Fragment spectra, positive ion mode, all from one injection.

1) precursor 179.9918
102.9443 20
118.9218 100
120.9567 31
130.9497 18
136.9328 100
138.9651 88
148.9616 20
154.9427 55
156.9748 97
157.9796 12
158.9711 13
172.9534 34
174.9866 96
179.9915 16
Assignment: Likely inorganic or metal-containing ion. RT = 0.2 min

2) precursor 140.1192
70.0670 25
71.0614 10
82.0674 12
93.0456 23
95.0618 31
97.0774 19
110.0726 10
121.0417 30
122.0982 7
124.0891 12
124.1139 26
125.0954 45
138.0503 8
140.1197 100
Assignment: Best ion formula, uncertain: C7H14N3+. RT = 0.2 min.
Fragment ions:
  70.0670 C4H8N+
  71.0614 C3H7N2+
  82.0674 C5H8N+
  95.0618 C5H7N2+
  97.0774 C5H9N2+
  110.0726 C5H8N3+
  124.0891 C6H10N3+
  140.1197 precursor
Ranked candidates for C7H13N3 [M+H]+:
  3-imino-1-N,1-N,2-N,2-N-tetramethylcyclopropene-1,2-diamine, CN(C)c1c(N(C)C)c1=N 17%
  not listed 83%

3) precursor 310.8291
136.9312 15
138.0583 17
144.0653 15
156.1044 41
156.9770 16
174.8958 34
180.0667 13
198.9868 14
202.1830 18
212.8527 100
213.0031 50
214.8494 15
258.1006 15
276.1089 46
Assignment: Likely inorganic or metal-containing ion. This scan alone may not settle the call. RT = 0.2 min

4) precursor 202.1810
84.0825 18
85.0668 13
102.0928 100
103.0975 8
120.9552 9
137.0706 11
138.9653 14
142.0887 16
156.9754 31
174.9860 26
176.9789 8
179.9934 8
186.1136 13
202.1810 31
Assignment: [M+H]+ of C11H23NO2; best candidate, uncertain: 4-Hydroxy-1-(2-hydroxyethyl)-2,2,6,6-tetramethylpiperidine, CC1(C)CC(O)CC(C)(C)N1CCO. RT = 0.3 min.
Fragment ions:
  84.0825 C5H10N+
  85.0668 C5H9O+
  102.0928 C5H12NO+
  202.1810 precursor
Ranked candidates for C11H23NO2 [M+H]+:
  4-Hydroxy-1-(2-hydroxyethyl)-2,2,6,6-tetramethylpiperidine, CC1(C)CC(O)CC(C)(C)N1CCO 51%
  1-(2-hydroxyethyl)-2,2,5,5-tetramethylpiperidin-4-ol, CC1(C)CN(CCO)C(C)(C)CC1O 3%
  not listed 46%

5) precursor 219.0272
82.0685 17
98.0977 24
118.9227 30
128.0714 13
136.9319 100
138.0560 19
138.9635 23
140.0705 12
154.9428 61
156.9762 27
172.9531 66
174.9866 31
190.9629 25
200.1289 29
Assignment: Likely inorganic or metal-containing ion. RT = 0.3 min

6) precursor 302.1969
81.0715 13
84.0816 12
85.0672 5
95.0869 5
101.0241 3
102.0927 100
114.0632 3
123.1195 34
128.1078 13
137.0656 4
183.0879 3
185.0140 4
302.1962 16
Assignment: [M+H]+ of C15H27NO5; best candidate, uncertain: CC1(C)CC(OC(=O)CCC(=O)O)CC(C)(C)N1CCO. RT = 1.0 min.
Fragment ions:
  81.0715 C6H9+
  84.0816 C5H10N+
  85.0672 C5H9O+
  95.0869 C7H11+
  102.0927 C5H12NO+
  123.1195 C9H15+
  128.1078 C7H14NO+
  302.1962 precursor
Ranked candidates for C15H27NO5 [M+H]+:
  CC1(C)CC(OC(=O)CCC(=O)O)CC(C)(C)N1CCO 64%
  CC1(C)CC(O)CC(C)(C)N1CCOC(=O)CCC(=O)O 5%
  CCON1C(C)(C)CC(OC(=O)CCC(=O)O)CC1(C)C 4%
  CC(O)N1C(C)(C)CC(OC(=O)CCC(=O)O)CC1(C)C 3%
  not listed 24%

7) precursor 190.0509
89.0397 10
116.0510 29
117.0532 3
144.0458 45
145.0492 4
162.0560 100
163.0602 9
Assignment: Tentatively Kynurenic acid, O=C(O)c1cc(=O)c2ccccc2[nH]1 or a related isomer (C10H7NO3, [M+H]+). Likely class: Quinolines and derivatives. RT = 1.6 min.
Fragment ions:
  89.0397 C7H5+
  116.0510 C8H6N+
  144.0458 C9H6NO+
  162.0560 C9H8NO2+
Ranked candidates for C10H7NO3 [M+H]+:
  Kynurenic acid, O=C(O)c1cc(=O)c2ccccc2[nH]1 46%
  8-hydroxy-2-quinolinecarboxylic acid, O=C(O)c1ccc2cccc(O)c2n1 5%
  not listed 49%

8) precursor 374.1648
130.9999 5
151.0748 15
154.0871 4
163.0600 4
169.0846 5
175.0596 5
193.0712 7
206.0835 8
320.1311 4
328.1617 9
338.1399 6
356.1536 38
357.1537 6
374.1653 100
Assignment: Ion C17H28NO6S+, likely [M+H]+ of C17H27NO6S; structure open. RT = 2.4 min.
Fragment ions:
  130.9999 C4H3O5+
  151.0748 C9H11O2+
  154.0871 C8H12NO2+
  206.0835 C11H12NO3+
  328.1617 C16H26NO4S+
  356.1536 C17H26NO5S+
  374.1653 precursor

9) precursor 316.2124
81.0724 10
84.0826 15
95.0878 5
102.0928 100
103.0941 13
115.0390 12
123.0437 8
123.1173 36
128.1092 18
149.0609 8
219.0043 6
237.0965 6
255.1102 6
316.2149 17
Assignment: Ion C16H30NO5+, likely [M+H]+ of C16H29NO5; structure open. RT = 2.6 min.
Fragment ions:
  81.0724 C6H9+
  84.0826 C5H10N+
  95.0878 C7H11+
  102.0928 C5H12NO+
  115.0390 C5H7O3+
  123.1173 C9H15+
  128.1092 C7H14NO+
  149.0609 C9H9O2+
  316.2149 precursor
Ranked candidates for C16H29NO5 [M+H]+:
  COC(=O)CCC(=O)OCCN1C(C)(C)CC(O)CC1(C)C 11%
  CC1(C)CC(OC(=O)CCCC(=O)O)CC(C)(C)N1CCO (in silico) 3%
  COC(=O)CCC(=O)OC1CC(C)(C)N(CCO)C(C)(C)C1 (in silico) 3%
  not listed 83%

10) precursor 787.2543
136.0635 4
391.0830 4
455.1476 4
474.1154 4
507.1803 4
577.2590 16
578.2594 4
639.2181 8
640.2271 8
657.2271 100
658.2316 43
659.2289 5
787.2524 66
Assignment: Best ion formula, uncertain: C31H44N6O16P+. RT = 2.7 min

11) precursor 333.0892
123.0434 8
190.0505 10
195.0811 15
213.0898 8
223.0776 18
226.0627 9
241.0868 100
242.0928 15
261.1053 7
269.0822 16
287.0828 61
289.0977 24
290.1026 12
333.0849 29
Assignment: Ion C19H13N2O4+, likely [M+H]+ of C19H12N2O4; structure open. RT = 3.0 min

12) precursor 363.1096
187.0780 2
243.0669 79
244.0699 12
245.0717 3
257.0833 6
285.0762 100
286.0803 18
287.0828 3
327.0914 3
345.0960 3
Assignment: Ion C18H19O8+, likely [M+H]+ of C18H18O8; structure open. RT = 3.2 min.
Fragment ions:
  243.0669 C14H11O4+
  257.0833 C15H13O4+
  285.0762 C16H13O5+

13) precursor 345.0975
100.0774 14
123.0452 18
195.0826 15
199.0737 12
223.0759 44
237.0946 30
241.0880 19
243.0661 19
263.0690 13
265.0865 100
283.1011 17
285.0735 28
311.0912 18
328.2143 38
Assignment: Best ion formula, uncertain: C18H17O7+. RT = 3.2 min.
Fragment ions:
  195.0826 C14H11O+
  223.0759 C15H11O2+
  237.0946 C16H13O2+
  241.0880 C15H13O3+
  243.0661 C14H11O4+
  265.0865 C17H13O3+
  283.1011 C17H15O4+

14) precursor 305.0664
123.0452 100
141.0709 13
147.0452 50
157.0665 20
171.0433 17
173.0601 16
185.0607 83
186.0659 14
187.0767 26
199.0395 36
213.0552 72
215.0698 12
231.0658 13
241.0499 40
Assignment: Ion C15H13O7+, likely [M+H]+ of C15H12O7; structure open. RT = 3.2 min.
Fragment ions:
  141.0709 C11H9+
  147.0452 C9H7O2+
  157.0665 C11H9O+
  171.0433 C11H7O2+
  173.0601 C11H9O2+
  185.0607 C12H9O2+
  187.0767 C12H11O2+
  199.0395 C12H7O3+
  213.0552 C13H9O3+
  215.0698 C13H11O3+
  231.0658 C13H11O4+
  241.0499 C14H9O4+
Ranked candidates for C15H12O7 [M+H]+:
  Pratenol B, O=C(O)C=C(C(=O)CC(=O)O)C1=Cc2ccc(O)cc2OC1 10%
  not listed 90%

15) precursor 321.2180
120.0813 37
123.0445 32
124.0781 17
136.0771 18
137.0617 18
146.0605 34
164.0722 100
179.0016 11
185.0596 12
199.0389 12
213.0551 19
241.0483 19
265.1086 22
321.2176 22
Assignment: Best ion formula, uncertain: C18H29N2O3+. RT = 3.2 min.
Fragment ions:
  120.0813 C8H10N+
  124.0781 C7H10NO+
  136.0771 C8H10NO+
  146.0605 C9H8NO+
  164.0722 C9H10NO2+
  321.2176 precursor

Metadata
Species: Ceratotherium simum simum
Instrument: maXis
Study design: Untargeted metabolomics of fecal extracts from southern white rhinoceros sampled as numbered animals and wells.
Material: feces
Method: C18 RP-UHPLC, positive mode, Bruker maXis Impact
Extract: methanol
Data set: SD Zoo - TheWilds - Maxis
